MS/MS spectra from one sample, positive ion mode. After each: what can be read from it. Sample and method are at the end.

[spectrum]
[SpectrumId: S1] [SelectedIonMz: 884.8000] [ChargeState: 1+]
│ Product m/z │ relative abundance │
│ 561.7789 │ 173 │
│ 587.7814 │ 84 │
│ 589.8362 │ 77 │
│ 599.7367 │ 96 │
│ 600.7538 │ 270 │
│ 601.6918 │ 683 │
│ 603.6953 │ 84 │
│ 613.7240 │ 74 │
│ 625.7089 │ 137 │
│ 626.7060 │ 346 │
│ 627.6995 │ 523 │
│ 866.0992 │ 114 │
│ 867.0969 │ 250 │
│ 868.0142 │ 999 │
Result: Ion formula probably C57H106NO5+. A better scan would help confirm this. Elutes at 4306 s.

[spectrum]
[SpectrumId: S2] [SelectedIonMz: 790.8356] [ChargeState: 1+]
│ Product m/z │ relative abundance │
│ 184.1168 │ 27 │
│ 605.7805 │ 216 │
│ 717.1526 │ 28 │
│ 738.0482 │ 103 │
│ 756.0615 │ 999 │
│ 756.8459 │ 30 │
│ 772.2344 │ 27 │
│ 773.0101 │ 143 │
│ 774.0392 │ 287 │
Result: Ion formula probably C53H108NO2+. A better scan would help confirm this. Some main peaks are unassigned, so the spectrum may be mixed. Elutes at 4306 s.

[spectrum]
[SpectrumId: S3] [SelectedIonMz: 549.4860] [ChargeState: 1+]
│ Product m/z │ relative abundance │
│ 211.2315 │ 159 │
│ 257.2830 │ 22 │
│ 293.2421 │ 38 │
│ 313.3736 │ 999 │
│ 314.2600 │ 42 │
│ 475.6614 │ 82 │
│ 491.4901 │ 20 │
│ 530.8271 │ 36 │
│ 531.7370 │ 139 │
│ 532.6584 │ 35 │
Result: Ion formula C35H65O4+; adduct and structure open. A better scan would help confirm this. Elutes at 4308 s.

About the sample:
Organism: Homo sapiens
Mass spectrometer: LTQ Orbitrap Velos
Run details: method: lipidomics LC-MS/MS positive mode, HSS T3 column, LTQ Orbitrap Velos; treatment: icMERS-CoV infection; time: 0 h; material: primary human airway epithelial cells
Dataset: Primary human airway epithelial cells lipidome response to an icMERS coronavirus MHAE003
